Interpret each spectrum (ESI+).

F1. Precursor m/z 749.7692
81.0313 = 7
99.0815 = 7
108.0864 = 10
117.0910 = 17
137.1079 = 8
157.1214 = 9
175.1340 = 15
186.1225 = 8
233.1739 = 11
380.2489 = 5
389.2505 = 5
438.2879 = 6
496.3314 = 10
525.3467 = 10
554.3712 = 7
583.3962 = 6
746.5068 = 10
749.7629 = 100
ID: Small ions: 137.1079 C8H13N2+, 117.0910 C6H13O2+. RT = 7.8 min

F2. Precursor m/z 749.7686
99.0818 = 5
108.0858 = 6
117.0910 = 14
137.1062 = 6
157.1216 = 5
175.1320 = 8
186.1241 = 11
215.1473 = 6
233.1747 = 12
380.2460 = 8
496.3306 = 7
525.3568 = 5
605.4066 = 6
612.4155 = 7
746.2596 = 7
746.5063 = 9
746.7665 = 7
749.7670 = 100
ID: Small ions: 117.0910 C6H13O2+. RT = 7.8 min

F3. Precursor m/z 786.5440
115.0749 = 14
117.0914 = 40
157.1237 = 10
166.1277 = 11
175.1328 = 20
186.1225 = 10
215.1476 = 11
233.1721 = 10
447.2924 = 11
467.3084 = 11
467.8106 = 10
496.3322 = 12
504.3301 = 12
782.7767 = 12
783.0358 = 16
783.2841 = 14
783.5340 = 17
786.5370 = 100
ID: Small ions: 117.0914 C6H13O2+. RT = 7.8 min

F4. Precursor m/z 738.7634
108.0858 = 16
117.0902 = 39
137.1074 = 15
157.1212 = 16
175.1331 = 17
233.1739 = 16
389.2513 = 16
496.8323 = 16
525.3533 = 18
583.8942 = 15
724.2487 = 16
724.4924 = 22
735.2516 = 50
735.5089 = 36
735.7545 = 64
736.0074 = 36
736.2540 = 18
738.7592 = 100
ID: Small ions: 137.1074 C8H13N2+. RT = 7.9 min

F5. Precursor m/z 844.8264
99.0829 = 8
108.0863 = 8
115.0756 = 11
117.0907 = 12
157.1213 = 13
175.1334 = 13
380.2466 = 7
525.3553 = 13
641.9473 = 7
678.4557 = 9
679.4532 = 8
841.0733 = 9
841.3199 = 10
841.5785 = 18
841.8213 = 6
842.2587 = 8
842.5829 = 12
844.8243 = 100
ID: Small ions: 115.0756 C6H11O2+. RT = 8.1 min

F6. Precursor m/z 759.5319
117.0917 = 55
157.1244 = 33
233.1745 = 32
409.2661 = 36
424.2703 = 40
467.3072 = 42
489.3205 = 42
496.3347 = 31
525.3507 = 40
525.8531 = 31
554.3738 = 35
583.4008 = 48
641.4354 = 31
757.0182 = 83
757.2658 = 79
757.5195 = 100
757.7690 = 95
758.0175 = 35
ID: Small ions: 117.0917 C6H13O2+. RT = 8.2 min

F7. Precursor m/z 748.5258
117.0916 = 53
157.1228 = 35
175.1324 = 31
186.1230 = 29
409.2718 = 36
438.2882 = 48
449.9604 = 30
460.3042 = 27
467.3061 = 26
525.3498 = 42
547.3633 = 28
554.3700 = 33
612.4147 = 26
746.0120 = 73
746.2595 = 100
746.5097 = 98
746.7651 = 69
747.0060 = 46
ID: Small ions: 157.1228 C9H17O2+, 117.0916 C6H13O2+. RT = 8.2 min

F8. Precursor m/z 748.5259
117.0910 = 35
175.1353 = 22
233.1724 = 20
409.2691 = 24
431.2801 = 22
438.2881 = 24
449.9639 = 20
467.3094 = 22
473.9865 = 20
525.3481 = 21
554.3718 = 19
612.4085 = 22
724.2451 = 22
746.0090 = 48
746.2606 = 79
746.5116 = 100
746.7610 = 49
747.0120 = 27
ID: Small ions: 117.0910 C6H13O2+. RT = 8.3 min

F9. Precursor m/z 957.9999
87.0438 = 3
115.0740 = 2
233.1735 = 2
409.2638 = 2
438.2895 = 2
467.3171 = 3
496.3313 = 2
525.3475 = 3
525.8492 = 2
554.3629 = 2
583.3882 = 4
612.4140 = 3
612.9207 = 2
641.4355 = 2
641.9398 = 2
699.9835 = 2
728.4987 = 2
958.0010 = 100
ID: Small ions: 87.0438 C4H7O2+. RT = 8.3 min

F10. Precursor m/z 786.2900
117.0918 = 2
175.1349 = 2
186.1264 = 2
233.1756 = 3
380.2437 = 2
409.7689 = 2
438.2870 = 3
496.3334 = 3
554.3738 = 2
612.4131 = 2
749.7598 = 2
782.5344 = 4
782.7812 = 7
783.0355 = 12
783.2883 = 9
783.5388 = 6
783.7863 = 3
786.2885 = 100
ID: Small ions: 117.0918 C6H13O2+. RT = 8.4 min

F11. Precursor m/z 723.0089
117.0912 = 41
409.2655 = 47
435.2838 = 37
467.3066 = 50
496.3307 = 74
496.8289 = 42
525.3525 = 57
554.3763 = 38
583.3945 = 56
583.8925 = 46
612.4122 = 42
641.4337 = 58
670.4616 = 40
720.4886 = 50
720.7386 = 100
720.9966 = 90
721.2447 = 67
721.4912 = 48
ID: Small ions: 117.0912 C6H13O2+. RT = 8.4 min

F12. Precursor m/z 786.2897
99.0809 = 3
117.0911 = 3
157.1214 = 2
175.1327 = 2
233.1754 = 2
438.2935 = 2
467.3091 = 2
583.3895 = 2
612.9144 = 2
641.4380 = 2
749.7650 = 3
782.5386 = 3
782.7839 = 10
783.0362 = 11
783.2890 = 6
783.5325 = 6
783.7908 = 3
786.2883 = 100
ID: Small ions: 117.0911 C6H13O2+, 99.0809 C6H11O+. RT = 8.4 min

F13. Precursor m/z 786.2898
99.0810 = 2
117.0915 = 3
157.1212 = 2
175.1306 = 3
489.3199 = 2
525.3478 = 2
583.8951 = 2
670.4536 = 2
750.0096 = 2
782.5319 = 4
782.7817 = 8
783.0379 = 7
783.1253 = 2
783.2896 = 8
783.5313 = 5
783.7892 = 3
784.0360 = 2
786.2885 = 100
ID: Small ions: 117.0915 C6H13O2+, 99.0810 C6H11O+. RT = 8.5 min

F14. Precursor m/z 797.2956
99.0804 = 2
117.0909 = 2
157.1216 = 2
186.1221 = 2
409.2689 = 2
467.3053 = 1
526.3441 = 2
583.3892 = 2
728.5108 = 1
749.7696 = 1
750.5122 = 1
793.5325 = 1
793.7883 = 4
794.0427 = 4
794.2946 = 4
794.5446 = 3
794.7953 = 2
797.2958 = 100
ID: Small ions: 99.0804 C6H11O+. RT = 8.6 min

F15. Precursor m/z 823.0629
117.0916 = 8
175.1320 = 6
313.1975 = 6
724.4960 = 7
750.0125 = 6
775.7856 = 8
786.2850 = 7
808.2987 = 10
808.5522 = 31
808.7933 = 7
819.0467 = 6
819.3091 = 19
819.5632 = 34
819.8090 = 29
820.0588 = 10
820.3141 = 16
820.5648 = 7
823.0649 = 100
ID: Small ions: 117.0916 C6H13O2+. RT = 8.7 min

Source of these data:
Organism: Escherichia coli
MS platform: impact HD
Study design: An Akkermansia muciniphila biosynthetic gene cluster cloned in a vector (pCap05) was expressed in E. coli BL21. Extracts of BL21 cultures carrying the vector are compared with other cultures, the native Akkermansia, and media blanks to find the cluster's products.
Sample metadata: strain: BL21; extract: methanol-water (4:1)
Dataset: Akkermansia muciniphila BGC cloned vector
Keywords: Gut microbiome, Akkermansia muciniphila
